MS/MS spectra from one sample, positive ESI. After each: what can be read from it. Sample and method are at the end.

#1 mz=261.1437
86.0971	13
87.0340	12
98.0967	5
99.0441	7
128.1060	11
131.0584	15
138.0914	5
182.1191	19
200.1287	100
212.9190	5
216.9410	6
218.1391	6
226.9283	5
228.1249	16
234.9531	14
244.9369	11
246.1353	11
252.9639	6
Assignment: Ion formula probably C11H21N2O5+. RT = 0.9 min.
Annotated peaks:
218.1391: C10H20NO4+ loss of HNCO
200.1287: C10H18NO3+ loss of CH3NO2
182.1191: C10H16NO2+ loss of CH5NO3
138.0914: C8H12NO+
99.0441: C5H7O2+
98.0967: C6H12N+
86.0971: C5H12N+

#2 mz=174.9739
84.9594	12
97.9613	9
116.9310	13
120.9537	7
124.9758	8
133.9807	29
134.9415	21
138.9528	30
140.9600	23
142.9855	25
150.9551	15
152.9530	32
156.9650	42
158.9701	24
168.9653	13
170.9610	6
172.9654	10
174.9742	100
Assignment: Reads as inorganic or metal-containing ion. RT = 2.7 min

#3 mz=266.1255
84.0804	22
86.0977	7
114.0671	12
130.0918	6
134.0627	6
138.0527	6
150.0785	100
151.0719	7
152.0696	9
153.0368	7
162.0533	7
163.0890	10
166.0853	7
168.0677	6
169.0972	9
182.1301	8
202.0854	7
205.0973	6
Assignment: Small ions: 84.0804 C5H10N+. Commonly read as 84.0804 (lysine or pipecolate immonium), though other structures fit. RT = 2.9 min

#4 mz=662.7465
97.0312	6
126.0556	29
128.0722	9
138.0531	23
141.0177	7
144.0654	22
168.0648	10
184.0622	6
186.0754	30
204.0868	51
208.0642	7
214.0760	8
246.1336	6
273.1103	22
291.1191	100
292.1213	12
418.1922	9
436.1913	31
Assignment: Small ions: 144.0654 C6H10NO3+, 126.0556 C6H8NO2+. RT = 3.0 min

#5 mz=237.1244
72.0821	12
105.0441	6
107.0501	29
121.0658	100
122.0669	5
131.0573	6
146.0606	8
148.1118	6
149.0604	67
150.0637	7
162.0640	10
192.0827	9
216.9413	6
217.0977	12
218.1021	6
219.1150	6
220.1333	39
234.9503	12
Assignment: Ion formula probably C12H17N2O3+. RT = 3.0 min.
Annotated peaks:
149.0604: C9H9O2+ loss of C3H8N2O
148.1118: C10H14N+ loss of C2H3NO3
146.0606: C9H8NO+ loss of C3H9NO2
121.0658: C8H9O+
107.0501: C7H7O+

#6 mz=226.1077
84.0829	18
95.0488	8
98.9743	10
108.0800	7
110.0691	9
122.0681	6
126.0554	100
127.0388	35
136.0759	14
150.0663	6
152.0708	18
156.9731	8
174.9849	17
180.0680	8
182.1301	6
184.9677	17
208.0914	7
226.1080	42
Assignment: Ion formula probably C11H16NO4+. RT = 3.0 min.
Annotated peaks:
226.1080: precursor
152.0708: C8H10NO2+ loss of C3H6O2
136.0759: C8H10NO+ loss of C3H6O3
127.0388: C6H7O3+ loss of C5H9NO
126.0554: C6H8NO2+
95.0488: C6H7O+

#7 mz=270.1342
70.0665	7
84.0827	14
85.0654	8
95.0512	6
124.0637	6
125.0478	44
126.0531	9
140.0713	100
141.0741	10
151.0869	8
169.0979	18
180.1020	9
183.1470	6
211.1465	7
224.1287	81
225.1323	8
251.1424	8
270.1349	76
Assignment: Mass differences fit CH2O2 to 224.1287. Formula candidates: C13H20NO5+ (score 0.91, explains 49%). If right, neutral C13H19NO5, [M+H]+. If C13H20NO5+: peaks explained: 224.1287 C12H18NO3+, 180.1020 C10H14NO2+, 140.0713 C7H10NO2+, 85.0654 C5H9O+. RT = 3.1 min

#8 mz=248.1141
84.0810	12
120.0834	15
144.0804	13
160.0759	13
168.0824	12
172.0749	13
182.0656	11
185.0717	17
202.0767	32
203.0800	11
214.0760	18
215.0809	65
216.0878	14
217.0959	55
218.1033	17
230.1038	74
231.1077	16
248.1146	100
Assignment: Ion formula probably C11H14N5O2+. RT = 3.1 min.
Annotated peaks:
248.1146: precursor
230.1038: C11H12N5O+ loss of H2O
218.1033: C10H12N5O+ loss of CH2O
217.0959: C10H11N5O+•
216.0878: C10H10N5O+ loss of CH4O
215.0809: C10H9N5O+•
172.0749: C9H8N4+•
84.0810: C5H10N+
Possible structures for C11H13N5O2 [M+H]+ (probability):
CC(CO)c1cn2c3nc[nH]c3c(=O)n(C)c2n1 (in silico): 0.17
none of these: 0.83

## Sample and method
Source: Mus musculus
Instrument: maXis
Study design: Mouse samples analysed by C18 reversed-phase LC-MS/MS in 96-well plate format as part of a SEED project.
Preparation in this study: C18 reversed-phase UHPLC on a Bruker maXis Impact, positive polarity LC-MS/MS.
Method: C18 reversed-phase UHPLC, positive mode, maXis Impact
Dataset: SEED - select analysis files
